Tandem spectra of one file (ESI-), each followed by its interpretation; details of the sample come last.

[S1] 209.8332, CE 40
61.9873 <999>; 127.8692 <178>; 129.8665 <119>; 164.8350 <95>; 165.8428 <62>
Reads as inorganic or metal-containing ion. Confidence 0.80. The spectrum may be mixed. Eluted at 4.9 min.

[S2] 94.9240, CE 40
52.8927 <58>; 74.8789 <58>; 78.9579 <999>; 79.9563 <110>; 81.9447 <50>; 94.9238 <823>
Reads as inorganic or metal-containing ion. Confidence 0.80. Eluted at 4.9 min.

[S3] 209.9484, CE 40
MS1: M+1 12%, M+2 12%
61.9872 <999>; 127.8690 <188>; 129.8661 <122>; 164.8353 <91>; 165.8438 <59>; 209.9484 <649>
Reads as inorganic or metal-containing ion. Confidence 0.80. Eluted at 4.9 min.

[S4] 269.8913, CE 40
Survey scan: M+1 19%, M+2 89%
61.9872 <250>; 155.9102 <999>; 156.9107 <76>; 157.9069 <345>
Reads as inorganic or metal-containing ion. Confidence 0.80. Eluted at 4.9 min.

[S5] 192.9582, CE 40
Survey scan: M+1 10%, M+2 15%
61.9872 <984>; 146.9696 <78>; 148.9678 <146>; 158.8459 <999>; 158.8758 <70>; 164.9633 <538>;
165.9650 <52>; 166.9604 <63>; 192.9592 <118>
Reads as inorganic or metal-containing ion. Confidence 0.80. Eluted at 4.9 min.

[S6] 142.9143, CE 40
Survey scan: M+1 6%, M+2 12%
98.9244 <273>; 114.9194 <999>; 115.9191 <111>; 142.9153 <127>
Reads as inorganic or metal-containing ion. Confidence 0.80. Eluted at 4.9 min.

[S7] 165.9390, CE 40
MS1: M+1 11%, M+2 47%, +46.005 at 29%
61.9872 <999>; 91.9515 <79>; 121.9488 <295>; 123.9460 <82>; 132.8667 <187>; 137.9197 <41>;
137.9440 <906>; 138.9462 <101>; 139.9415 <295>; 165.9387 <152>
Reads as inorganic or metal-containing ion. Confidence 0.80. Eluted at 4.9 min.

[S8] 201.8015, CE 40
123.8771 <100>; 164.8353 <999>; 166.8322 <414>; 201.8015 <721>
Reads as inorganic or metal-containing ion. Confidence 0.80. Eluted at 5.0 min.

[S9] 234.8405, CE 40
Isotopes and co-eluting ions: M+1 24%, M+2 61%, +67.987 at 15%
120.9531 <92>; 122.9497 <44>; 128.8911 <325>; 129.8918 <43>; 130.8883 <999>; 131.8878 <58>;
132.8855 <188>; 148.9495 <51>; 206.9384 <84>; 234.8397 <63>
Reads as inorganic or metal-containing ion. Confidence 0.80. Eluted at 4.9 min.

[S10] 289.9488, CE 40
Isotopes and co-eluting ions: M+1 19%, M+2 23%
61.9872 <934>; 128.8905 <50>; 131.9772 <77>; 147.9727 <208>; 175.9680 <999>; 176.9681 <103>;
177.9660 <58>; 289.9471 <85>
Reads as inorganic or metal-containing ion. Confidence 0.80. Eluted at 4.9 min.

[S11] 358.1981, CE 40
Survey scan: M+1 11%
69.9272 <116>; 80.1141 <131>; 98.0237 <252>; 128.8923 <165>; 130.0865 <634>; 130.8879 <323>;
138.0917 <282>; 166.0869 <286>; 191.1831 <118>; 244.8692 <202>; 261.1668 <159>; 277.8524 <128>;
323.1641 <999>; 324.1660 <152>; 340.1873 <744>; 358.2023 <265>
The ion is C16H28N3O6-. Eluted at 4.9 min.

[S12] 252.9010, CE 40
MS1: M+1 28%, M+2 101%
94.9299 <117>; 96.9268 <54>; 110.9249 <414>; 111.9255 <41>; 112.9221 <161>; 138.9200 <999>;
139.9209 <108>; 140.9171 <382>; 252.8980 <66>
Reads as inorganic or metal-containing ion. Confidence 0.80. Eluted at 4.9 min.

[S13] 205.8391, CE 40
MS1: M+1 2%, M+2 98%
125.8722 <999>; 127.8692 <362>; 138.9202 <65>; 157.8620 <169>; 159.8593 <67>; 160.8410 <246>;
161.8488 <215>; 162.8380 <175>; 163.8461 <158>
Reads as inorganic or metal-containing ion. Confidence 0.80. Eluted at 4.9 min.

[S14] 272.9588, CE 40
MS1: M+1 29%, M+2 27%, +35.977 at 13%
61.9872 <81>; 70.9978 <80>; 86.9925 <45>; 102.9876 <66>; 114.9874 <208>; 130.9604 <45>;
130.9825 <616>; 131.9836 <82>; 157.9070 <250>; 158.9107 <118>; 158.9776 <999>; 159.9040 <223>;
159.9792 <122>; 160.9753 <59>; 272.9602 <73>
Reads as inorganic or metal-containing ion. Confidence 0.80. Eluted at 4.9 min.

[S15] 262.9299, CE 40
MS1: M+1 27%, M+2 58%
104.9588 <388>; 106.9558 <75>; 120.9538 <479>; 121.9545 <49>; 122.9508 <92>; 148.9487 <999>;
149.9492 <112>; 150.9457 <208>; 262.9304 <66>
Reads as inorganic or metal-containing ion. Confidence 0.80. Eluted at 4.9 min.

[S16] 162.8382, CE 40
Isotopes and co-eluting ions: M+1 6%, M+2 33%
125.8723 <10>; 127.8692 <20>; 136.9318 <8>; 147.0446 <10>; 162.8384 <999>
Reads as inorganic or metal-containing ion. Confidence 0.80. Eluted at 4.9 min.

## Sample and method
Species: Homo sapiens
Acquired on: Thermo Q Exactive HF-X Orbitrap
Run details: strain: SNU-668 Erastin-resistant; material: gastric cancer cells; genotype: non-targeting control shRNA; method: negative ion mode; sample source: NC3; treatment: Control
Title: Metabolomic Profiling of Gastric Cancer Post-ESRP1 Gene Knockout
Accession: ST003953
